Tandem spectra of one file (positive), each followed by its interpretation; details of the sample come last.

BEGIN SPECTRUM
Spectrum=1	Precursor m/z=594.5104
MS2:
(119.0873, 5)
(245.2296, 6)
(263.2289, 5)
(263.2470, 6)
(279.2301, 31) C18H31O2+
(281.2427, 6)
(391.3301, 6)
(513.4736, 4)
(523.4514, 27) C36H59O2+ (loss of H9NO3)
(541.4557, 100)
(559.4691, 100) C36H63O4+ (loss of H2O + NH3)
(577.3935, 20)
(577.4788, 56) C36H65O5+ (loss of NH3)
(594.5049, 76) C36H68NO5+ (precursor)
END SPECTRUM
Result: C36H68NO5+; most likely C36H64O5 as [M+NH4]+. No structure assigned. Confidence 0.82. Observed at 4.3 min.

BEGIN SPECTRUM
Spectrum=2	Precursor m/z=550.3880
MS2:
(119.0865, 7) C9H11+
(122.1100, 5)
(133.1007, 12) C10H13+
(137.0953, 5) C9H13O+
(145.1001, 7) C11H13+
(149.1367, 7)
(165.0908, 100) C10H13O2+
(185.1308, 5)
(201.1572, 6)
(208.1156, 5) C12H18NS+
(212.1553, 6)
(253.1923, 9)
(280.2208, 5)
(318.0934, 8)
(333.2468, 9) C18H37O3S+
(348.2441, 5)
(350.2426, 6)
(376.2804, 18) C24H40OS+•
(404.2933, 7)
(412.3245, 7) C24H46NO2S+
(429.3687, 39)
(429.4014, 6)
(430.3378, 10)
(470.3427, 16) C30H48NOS+ (loss of C2H8O3)
(490.2448, 30)
(515.4648, 8)
(533.4369, 6)
(533.4614, 15)
END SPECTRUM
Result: Ion formula probably C32H56NO4S+. This scan alone may not settle the call. Confidence 0.71. Observed at 4.5 min.
Structure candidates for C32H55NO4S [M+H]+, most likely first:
- 0.11 Cc1c(C)c2c(c(CNC(CS)C(=O)O)c1O)CCC(C)(CCCC(C)CCCC(C)CCCC(C)C)O2
- 0.89 other

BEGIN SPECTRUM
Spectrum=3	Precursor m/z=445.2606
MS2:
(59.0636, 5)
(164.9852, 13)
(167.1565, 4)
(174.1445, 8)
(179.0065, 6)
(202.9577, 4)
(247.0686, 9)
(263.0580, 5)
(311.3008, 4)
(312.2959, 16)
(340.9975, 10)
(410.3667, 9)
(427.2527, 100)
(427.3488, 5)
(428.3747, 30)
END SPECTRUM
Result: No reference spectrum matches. Formula candidates: C23H41O6S+ (40% of fragment height). Top candidate: [M+H]+ of C23H40O6S. Assuming C23H41O6S+: peaks explained: 427.2527 C23H39O5S+, 263.0580 C10H15O6S+, 164.9852 C4H5O5S+. Observed at 4.6 min.

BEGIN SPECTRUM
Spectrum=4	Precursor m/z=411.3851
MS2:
(57.0747, 3)
(67.0546, 5) C5H7+
(88.1152, 2)
(109.1012, 42) C8H13+
(127.1084, 12)
(132.1390, 3)
(151.0286, 3)
(267.2575, 2)
(375.3548, 2)
(393.3654, 17)
(411.3821, 100) C26H51O3+ (precursor)
END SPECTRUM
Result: Ion formula probably C26H51O3+. This scan alone may not settle the call. Confidence 0.87. Observed at 4.6 min.

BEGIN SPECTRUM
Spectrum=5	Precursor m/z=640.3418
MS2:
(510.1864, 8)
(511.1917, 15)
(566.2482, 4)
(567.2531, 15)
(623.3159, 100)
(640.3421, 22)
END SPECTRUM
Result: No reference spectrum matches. Formula candidates: C31H50N3O11+ (96% of fragment height). Mass differences fit NH3 to 623.3159. Observed at 4.8 min.

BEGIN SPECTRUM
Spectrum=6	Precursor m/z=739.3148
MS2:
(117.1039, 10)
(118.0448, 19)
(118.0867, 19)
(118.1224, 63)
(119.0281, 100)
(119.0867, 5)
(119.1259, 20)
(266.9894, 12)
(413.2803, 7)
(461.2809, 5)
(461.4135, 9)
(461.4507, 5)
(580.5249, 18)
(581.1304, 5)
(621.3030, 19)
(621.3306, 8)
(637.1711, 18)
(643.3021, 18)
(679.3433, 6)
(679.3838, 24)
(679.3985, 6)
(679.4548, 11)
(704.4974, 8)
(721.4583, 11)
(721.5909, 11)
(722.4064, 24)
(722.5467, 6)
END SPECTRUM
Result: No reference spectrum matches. Formula: undetermined. Fragments with one fitting formula: 118.1224 C6H16NO+, 118.0867 C5H12NO2+. Observed at 4.8 min.

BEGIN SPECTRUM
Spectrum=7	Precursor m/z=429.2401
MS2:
(165.0914, 38) C10H13O2+
(179.1105, 3)
(205.1174, 4)
(411.3428, 2)
(429.2395, 100) C24H38KO4+ (precursor)
END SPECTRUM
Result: C24H38KO4+; most likely C24H38O4 as [M+K]+. No structure assigned. This ion alone may not settle the call. Confidence 0.72. Observed at 5.0 min.

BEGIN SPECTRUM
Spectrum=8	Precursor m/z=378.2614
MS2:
(83.0854, 11) C6H11+
(100.1127, 100) C6H14N+
(179.0882, 10)
(195.1351, 7)
(249.1901, 6)
(256.9621, 17)
(261.0405, 6)
(262.0380, 11)
(279.1000, 12)
(369.2387, 14)
(378.2625, 77) C22H36NO4+ (precursor)
END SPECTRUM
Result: Ion formula probably C22H36NO4+. This scan alone may not settle the call. Confidence 0.78. Observed at 5.2 min.

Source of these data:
Study organism: Homo sapiens
Neuropathy: Neuropathy
Method: reversed-phase LC-MS QTOF positive mode
Clinical group: Diabetic
Title: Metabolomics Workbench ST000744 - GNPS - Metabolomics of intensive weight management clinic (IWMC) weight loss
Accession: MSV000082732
